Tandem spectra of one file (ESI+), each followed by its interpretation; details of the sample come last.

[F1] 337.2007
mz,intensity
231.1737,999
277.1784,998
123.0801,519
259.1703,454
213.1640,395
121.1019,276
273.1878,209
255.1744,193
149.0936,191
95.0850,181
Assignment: Ion C19H29O5+, likely [M+H]+ of C19H28O5; structure open. Elutes at 4.1 min.
Peaks: 95.0850 = C7H11+; 123.0801 = C8H11O+; 231.1737 = C16H23O+; 277.1784 = C17H25O3+

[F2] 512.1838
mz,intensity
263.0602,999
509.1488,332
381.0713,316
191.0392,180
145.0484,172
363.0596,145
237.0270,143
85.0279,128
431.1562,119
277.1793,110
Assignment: Low-mass fragments fit 85.0279 C4H5O2+. Formula: undetermined. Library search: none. Elutes at 4.1 min.

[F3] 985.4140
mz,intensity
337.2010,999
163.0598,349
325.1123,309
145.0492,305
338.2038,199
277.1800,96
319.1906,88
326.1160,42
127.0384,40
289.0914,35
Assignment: Formula: undetermined. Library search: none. Elutes at 4.1 min.

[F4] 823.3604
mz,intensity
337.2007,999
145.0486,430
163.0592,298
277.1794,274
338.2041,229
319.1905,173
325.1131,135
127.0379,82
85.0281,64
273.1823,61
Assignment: Ion formula probably C37H59O20+. Class: Prenol lipids. Elutes at 4.1 min.
Peaks: 85.0281 = C4H5O2+; 277.1794 = C17H25O3+; 337.2007 = C19H29O5+

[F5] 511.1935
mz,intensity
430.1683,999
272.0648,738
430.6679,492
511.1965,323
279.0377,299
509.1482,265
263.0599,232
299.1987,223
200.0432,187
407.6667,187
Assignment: Formula: undetermined. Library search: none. Elutes at 4.3 min.

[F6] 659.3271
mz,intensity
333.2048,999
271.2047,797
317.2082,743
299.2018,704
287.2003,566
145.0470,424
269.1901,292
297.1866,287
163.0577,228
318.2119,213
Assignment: Formula: undetermined. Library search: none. Elutes at 4.3 min.

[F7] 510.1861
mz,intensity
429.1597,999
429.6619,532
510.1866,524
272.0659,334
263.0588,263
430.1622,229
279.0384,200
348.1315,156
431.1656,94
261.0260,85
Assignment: Precursor loses C6H10O5 to 348.1315. Formula: undetermined. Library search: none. Elutes at 4.4 min.

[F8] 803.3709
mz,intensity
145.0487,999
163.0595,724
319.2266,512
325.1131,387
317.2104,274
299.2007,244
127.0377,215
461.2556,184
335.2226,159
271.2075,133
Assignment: Ion C38H59O18+, likely [M+H]+ of C38H58O18; structure open. Class: Prenol lipids. Elutes at 4.5 min.
Peaks: 317.2104 = C20H29O3+; 319.2266 = C20H31O3+
Candidates for C38H58O18 [M+H]+, with the chance of each: C=C1CC23CCC4C(C)(C(=O)O)CCCC45CC(CC1(OC1OC(CO)C(O)C(OC4OC(CO)C(O)C(O)C4O)C1OC1OC(CO)C(O)C(O)C1O)C2)C35, p=0.17; C=C1CC23CCC4C(C)(C(=O)OC5OC(CO)C(=O)C(O)C5O)CCCC4(C)C2CCC1(OC1OC(CO)C(O)C(O)C1OC1OC(CO)C(O)C(O)C1O)C3 (in silico), p=0.08; C=C1CC23CCC4C(C)(C(=O)O)CCCC4(C)C2CCC1(OC1OC(CO)C(O)C(OC2OC(CO)C(O)C(=O)C2O)C1OC1OC(CO)C(O)C(O)C1O)C3 (in silico), p=0.03; something else, p=0.72

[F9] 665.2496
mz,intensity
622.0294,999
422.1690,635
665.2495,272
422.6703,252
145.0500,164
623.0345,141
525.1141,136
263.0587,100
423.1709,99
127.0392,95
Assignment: Formula: undetermined. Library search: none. Elutes at 4.5 min.

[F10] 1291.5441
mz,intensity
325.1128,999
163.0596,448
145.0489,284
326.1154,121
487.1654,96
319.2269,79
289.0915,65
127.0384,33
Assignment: Ion C70H79N6O18+, likely [2M+H]+ of C35H39N3O9; structure open. Another ion of the same compound would help confirm this. Elutes at 4.5 min.

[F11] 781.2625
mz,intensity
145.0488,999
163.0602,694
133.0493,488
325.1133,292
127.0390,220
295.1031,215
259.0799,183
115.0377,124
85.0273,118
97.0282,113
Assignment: Ion formula probably C29H49O24+. Class: Organooxygen compounds. Elutes at 4.6 min.
Peaks: 85.0273 = C4H5O2+; 97.0282 = C5H5O2+; 115.0377 = C5H7O3+; 133.0493 = C5H9O4+; 259.0799 = C11H15O7+

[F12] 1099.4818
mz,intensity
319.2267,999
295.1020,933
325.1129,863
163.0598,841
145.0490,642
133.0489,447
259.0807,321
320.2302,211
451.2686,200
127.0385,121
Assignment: [M+H]+ of C49H78O27; a weak lead is C=C1CC23CCC4C(C)(C(=O)OC5OC(CO)C(O)C(O)C5OC5OCC(O)C(O)C5O)CCCC4(C)C2CCC1(OC1OC(CO)C(O)C(OC2OC(CO)C(O)C(O)C2O)C1OC1OC(CO)C(O)C(O)C1O)C3 or something close to it. Class: Prenol lipids. Elutes at 4.6 min.
Peaks: 133.0489 = C5H9O4+; 259.0807 = C11H15O7+; 295.1020 = C11H19O9+; 319.2267 = C20H31O3+; 325.1129 = C12H21O10+; 451.2686 = C25H39O7+

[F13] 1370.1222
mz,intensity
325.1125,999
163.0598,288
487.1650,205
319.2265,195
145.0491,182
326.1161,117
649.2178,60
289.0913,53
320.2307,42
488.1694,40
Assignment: Formula: undetermined. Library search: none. Elutes at 4.8 min.

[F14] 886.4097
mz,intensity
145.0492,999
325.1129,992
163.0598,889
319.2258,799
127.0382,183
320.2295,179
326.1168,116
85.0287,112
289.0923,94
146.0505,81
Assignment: Low-mass fragments fit 85.0287 C4H5O2+. Formula: undetermined. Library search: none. Elutes at 4.9 min.

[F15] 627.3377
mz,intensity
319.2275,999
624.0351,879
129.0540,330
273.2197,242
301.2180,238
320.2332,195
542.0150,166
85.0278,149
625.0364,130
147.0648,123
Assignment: Ion C32H51O12+, likely [M+H]+ of C32H50O12; structure open. Elutes at 5.1 min.

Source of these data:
Source given for the study: food metagenome
MS platform: maXis
Material: food and beverage
Extract: ethanol
Method: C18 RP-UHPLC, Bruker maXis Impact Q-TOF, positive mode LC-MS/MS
Dataset: Global Foodomics dataset 3500
MassIVE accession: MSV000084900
